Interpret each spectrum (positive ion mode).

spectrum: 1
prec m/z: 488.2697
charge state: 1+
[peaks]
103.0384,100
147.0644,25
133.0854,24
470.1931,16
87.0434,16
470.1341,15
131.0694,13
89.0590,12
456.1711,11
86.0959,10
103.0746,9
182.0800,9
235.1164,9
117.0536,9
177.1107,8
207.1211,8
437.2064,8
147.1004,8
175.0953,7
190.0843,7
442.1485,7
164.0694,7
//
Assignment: Tentatively COC(=O)CCOCCOCCOCCOCCOCCOCCOCCOCC(=O)O or a related isomer (C20H38O12, [M+NH4]+). Likely class: Carboxylic acids and derivatives. Estimated probability 0.50. RT = 216 s.
Chance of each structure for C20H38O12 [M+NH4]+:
CC(=O)OCCOCCOCCOCCOCCOCCOCCOCCOCC(=O)O 0.08
COC(=O)CCOCCOCCOCCOCCOCCOCCOCCOCC(=O)O 0.03
other 0.89
Peak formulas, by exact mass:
87.0434: C4H7O2+
89.0590: C4H9O2+
103.0384: C4H7O3+
103.0746: C5H11O2+
117.0536: C5H9O3+
131.0694: C6H11O3+
133.0854: C6H13O3+
147.0644: C6H11O4+
147.1004: C7H15O3+
164.0694: C9H10NO2+
175.0953: C8H15O4+
177.1107: C8H17O4+
182.0800: C9H12NO3+
190.0843: C11H12NO2+
207.1211: C9H19O5+
235.1164: C10H19O6+

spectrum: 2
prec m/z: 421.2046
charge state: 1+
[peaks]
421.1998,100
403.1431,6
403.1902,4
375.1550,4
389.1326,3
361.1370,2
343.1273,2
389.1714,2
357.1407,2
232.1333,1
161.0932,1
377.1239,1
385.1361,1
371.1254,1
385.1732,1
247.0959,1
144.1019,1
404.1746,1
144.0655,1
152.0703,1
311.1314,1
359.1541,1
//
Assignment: By mass alone: 152.0703 C8H10NO2+. Formula: undetermined. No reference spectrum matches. RT = 214 s

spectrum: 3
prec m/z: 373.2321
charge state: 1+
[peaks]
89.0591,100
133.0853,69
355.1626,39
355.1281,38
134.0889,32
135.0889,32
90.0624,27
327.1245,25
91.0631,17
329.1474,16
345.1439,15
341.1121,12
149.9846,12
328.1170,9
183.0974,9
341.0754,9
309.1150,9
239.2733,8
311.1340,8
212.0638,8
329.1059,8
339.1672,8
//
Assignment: By mass alone: 133.0853 C6H13O3+, 89.0591 C4H9O2+. Formula: undetermined. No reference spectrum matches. RT = 194 s

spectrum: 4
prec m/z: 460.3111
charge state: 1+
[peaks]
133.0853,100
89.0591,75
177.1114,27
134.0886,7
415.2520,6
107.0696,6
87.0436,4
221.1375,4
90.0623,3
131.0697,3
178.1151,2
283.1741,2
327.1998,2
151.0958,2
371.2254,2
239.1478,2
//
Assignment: [M+NH4]+ of C20H42O10; best candidate, uncertain: PEG-10EO, CCOCCOCCOCCOCCOCCOCCOCCOCCOCCO. Likely class: Organooxygen compounds. Estimated probability 0.55. RT = 208 s.
Chance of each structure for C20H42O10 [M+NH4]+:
PEG-10EO, CCOCCOCCOCCOCCOCCOCCOCCOCCOCCO 0.55
other 0.45
Peak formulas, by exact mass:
89.0591: C4H9O2+
107.0696: C4H11O3+
133.0853: C6H13O3+
177.1114: C8H17O4+
415.2520: C18H39O10+

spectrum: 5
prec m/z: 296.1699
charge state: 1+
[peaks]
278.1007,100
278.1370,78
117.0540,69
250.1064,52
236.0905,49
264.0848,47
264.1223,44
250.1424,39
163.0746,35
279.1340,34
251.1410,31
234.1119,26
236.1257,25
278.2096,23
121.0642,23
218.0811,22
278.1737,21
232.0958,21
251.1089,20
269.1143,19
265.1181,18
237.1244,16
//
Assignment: By mass alone: 117.0540 C5H9O3+. Formula: undetermined. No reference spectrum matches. RT = 217 s

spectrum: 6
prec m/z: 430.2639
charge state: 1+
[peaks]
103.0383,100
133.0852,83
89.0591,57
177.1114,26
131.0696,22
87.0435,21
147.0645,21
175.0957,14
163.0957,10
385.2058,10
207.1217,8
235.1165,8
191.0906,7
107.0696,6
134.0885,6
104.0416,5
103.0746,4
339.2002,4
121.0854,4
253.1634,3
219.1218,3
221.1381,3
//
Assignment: [M+NH4]+ of C18H36O10; best candidate, uncertain: CCOC(=O)COCCOCCOCCOCCOCCOCCOCCO. Estimated probability 0.68. RT = 197 s.
Chance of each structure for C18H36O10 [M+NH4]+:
CCOC(=O)COCCOCCOCCOCCOCCOCCOCCO 0.68
COC(=O)CCOCCOCCOCCOCCOCCOCCOCCO 0.05
other 0.27
Peak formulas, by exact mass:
87.0435: C4H7O2+
89.0591: C4H9O2+
103.0383: C4H7O3+
103.0746: C5H11O2+
107.0696: C4H11O3+
131.0696: C6H11O3+
133.0852: C6H13O3+
147.0645: C6H11O4+
163.0957: C7H15O4+
175.0957: C8H15O4+
177.1114: C8H17O4+
191.0906: C8H15O5+
207.1217: C9H19O5+
235.1165: C10H19O6+
339.2002: C15H31O8+
385.2058: C16H33O10+

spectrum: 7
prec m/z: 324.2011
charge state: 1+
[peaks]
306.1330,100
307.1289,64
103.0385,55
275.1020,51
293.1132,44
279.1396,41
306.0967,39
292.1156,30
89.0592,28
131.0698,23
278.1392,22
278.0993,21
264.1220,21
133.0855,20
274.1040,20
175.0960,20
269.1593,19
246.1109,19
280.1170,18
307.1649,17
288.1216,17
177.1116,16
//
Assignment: By mass alone: 133.0855 C6H13O3+, 131.0698 C6H11O3+, 103.0385 C4H7O3+, 89.0592 C4H9O2+. Formula: undetermined. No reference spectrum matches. RT = 197 s

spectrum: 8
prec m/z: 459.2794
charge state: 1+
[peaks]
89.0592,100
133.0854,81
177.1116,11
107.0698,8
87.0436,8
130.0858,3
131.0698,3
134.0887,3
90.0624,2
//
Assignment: Likely decaethylene glycol, OCCOCCOCCOCCOCCOCCOCCOCCOCCOCCO (C20H42O11, [M+H]+). Estimated probability 0.70. RT = 221 s.
Chance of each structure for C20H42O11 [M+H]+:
decaethylene glycol, OCCOCCOCCOCCOCCOCCOCCOCCOCCOCCO 0.70
other 0.30
Peak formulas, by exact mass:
87.0436: C4H7O2+
89.0592: C4H9O2+ (*CCOCCO)
107.0698: C4H11O3+ (*OCCOCCO)
133.0854: C6H13O3+ (*CCOCCOCCO)
177.1116: C8H17O4+ (*CCOCCOCCOCCO)

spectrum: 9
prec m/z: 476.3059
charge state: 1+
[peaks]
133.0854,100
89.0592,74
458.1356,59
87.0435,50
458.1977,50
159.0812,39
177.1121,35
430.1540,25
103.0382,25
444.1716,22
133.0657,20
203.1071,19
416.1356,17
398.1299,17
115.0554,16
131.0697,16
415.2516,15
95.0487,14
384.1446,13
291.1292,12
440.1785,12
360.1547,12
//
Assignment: Likely decaethylene glycol, OCCOCCOCCOCCOCCOCCOCCOCCOCCOCCO (C20H42O11, [M+NH4]+). RT = 209 s

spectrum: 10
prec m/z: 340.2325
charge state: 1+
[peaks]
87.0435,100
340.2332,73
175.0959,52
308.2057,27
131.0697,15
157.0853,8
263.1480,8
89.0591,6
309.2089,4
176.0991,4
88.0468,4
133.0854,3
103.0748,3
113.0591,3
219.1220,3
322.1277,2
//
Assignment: Ion formula probably C15H34NO7+. A better scan would help confirm this. Estimated probability 0.75. RT = 216 s.
Peak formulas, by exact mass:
87.0435: C4H7O2+
89.0591: C4H9O2+
131.0697: C6H11O3+
157.0853: C8H13O3+
175.0959: C8H15O4+
263.1480: C12H23O6+
308.2057: C14H30NO6+
340.2332: C15H34NO7+ (precursor)

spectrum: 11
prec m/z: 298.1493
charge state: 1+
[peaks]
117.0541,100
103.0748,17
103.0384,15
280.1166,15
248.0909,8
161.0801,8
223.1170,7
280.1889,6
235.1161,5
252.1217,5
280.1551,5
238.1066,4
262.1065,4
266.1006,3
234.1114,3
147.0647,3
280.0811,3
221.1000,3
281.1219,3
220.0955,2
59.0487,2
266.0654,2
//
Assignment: [M+NH4]+ of C11H20O8; best candidate, uncertain: COC(=O)COCCOCCOCCOCC(=O)O. Likely class: Carboxylic acids and derivatives. Estimated probability 0.55. RT = 186 s.
Chance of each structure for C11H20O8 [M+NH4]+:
COC(=O)COCCOCCOCCOCC(=O)O 0.55
other 0.45
Peak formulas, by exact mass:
103.0384: C4H7O3+
103.0748: C5H11O2+
117.0541: C5H9O3+
161.0801: C7H13O4+
223.1170: C9H19O6+
235.1161: C10H19O6+

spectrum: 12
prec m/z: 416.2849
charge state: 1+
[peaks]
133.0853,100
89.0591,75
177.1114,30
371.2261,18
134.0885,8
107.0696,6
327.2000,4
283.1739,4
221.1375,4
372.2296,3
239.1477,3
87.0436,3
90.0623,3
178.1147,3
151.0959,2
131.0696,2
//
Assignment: Likely formula C18H38O9 ([M+NH4]+, ion C18H42NO9+). Likely class: Organooxygen compounds. Estimated probability 0.84. RT = 193 s.
Chance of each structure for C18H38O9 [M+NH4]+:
3,6,9,12,15,18,21,24-octaoxahexacosan-1-ol, CCOCCOCCOCCOCCOCCOCCOCCOCCO 0.41
other 0.59
Peak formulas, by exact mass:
89.0591: C4H9O2+
107.0696: C4H11O3+
133.0853: C6H13O3+
177.1114: C8H17O4+
283.1739: C12H27O7+
327.2000: C14H31O8+
371.2261: C16H35O9+

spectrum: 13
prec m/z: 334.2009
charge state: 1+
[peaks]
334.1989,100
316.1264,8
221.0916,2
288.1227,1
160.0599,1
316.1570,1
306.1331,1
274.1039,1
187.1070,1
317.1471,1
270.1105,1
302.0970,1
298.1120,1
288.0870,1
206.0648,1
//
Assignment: Composition C19H28NO4+; not identified further. A better scan would help confirm this. RT = 192 s

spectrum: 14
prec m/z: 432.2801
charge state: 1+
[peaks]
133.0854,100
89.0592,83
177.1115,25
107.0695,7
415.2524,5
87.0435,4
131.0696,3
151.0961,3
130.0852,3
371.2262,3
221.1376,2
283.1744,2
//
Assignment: Likely Nonaethylene glycol, OCCOCCOCCOCCOCCOCCOCCOCCOCCO (C18H38O10, [M+NH4]+). Likely class: Organooxygen compounds. Estimated probability 0.88. RT = 207 s.
Chance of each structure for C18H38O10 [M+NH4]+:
Nonaethylene glycol, OCCOCCOCCOCCOCCOCCOCCOCCOCCO 0.88
other 0.12
Peak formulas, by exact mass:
89.0592: C4H9O2+ (*CCOCCO)
107.0695: C4H11O3+ (*OCCOCCO)
133.0854: C6H13O3+ (*CCOCCOCCO)
177.1115: C8H17O4+ (*CCOCCOCCOCCO)
415.2524: C18H39O10+

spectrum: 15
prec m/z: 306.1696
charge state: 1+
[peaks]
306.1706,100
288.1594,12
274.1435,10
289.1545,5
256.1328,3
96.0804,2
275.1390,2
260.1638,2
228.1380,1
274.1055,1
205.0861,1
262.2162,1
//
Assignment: Precursor loses CH4O to 274.1435, CH2O2 to 260.1638. By mass alone: 96.0804 C6H10N+. Formula: undetermined. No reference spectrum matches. RT = 191 s

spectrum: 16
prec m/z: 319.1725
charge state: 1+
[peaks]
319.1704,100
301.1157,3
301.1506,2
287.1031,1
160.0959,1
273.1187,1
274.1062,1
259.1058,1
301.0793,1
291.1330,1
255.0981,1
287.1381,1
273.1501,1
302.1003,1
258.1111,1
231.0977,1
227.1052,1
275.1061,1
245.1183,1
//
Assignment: Likely calcium adduct ion: CaC13H31N2O2S+. Estimated probability 0.63. RT = 201 s

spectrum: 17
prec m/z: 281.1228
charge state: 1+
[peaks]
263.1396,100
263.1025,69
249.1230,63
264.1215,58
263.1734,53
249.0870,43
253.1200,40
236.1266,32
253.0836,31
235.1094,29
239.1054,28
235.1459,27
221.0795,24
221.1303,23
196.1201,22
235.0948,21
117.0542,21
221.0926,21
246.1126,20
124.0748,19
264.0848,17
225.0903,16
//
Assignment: Composition C11H21O8+; not identified further. A better scan would help confirm this. RT = 187 s

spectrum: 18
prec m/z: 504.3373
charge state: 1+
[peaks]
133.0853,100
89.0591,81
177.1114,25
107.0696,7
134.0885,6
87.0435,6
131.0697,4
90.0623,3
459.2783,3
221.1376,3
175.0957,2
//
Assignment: [M+NH4]+ of C22H46O11; best candidate, uncertain: CCOCCOCCOCCOCCOCCOCCOCCOCCOCCOCCO. Estimated probability 0.64. RT = 220 s.
Chance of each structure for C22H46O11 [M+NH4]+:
CCOCCOCCOCCOCCOCCOCCOCCOCCOCCOCCO 0.64
OCCOCCOCCOCCOCCCCOCCOCCOCCOCCOCCO 0.03
other 0.33
Peak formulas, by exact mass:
87.0435: C4H7O2+
89.0591: C4H9O2+
107.0696: C4H11O3+
133.0853: C6H13O3+
177.1114: C8H17O4+

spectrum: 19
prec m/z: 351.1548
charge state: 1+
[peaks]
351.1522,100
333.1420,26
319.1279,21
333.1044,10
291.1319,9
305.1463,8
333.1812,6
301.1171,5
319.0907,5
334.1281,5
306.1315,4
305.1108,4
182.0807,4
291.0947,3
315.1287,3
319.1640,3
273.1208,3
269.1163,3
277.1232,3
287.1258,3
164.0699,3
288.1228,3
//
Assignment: Ion formula probably C17H23N2O6+. Estimated probability 0.75. RT = 205 s.
Peak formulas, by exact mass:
164.0699: C9H10NO2+
182.0807: C9H12NO3+
291.1319: C15H19N2O4+
301.1171: C16H17N2O4+
305.1108: C15H17N2O5+
306.1315: C16H20NO5+
319.1279: C16H19N2O5+
333.1420: C17H21N2O5+
351.1522: C17H23N2O6+ (precursor)

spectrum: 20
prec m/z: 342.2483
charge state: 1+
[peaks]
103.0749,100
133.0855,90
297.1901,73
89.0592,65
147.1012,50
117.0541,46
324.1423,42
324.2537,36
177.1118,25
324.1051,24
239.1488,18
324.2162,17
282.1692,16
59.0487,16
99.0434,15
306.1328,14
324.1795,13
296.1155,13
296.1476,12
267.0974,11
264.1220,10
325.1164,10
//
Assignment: Likely formula C15H32O7 ([M+NH4]+, ion C15H36NO7+). Estimated probability 0.77. RT = 200 s.
Peak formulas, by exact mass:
59.0487: C3H7O+
89.0592: C4H9O2+
99.0434: C5H7O2+
103.0749: C5H11O2+
117.0541: C5H9O3+
133.0855: C6H13O3+
147.1012: C7H15O3+
177.1118: C8H17O4+
297.1901: C13H29O7+

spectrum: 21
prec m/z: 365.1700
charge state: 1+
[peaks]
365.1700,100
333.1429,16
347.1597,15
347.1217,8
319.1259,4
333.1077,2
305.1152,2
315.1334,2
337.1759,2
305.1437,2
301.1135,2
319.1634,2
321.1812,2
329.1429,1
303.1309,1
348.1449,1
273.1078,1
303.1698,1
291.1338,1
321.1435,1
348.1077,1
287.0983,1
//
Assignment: Composition C18H25N2O6+; not identified further. RT = 191 s

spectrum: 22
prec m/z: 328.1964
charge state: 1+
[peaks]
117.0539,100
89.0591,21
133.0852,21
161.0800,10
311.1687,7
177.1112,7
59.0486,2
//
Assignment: Likely COC(=O)COCCOCCOCCOCCOCCO (C13H26O8, [M+NH4]+). Estimated probability 0.73. RT = 203 s.
Chance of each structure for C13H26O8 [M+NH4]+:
COC(=O)COCCOCCOCCOCCOCCO 0.73
other 0.27
Peak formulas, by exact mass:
89.0591: C4H9O2+ (*CCOCCO)
117.0539: C5H9O3+
133.0852: C6H13O3+ (*CCOCCOCCO)
161.0800: C7H13O4+
177.1112: C8H17O4+ (*CCOCCOCCOCCO)
311.1687: C13H27O8+

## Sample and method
Source given for the study: environmental samples
MS platform: LTQ Orbitrap Elite
Sample: site: Imperial Beach; method: LC-MS/MS positive mode, LTQ Orbitrap Elite; latitude and longitude as deposited: 32.58 N, 117.14 W; extract: PPL solid-phase extraction; material: seawater or river water; setting: pier ocean water
Data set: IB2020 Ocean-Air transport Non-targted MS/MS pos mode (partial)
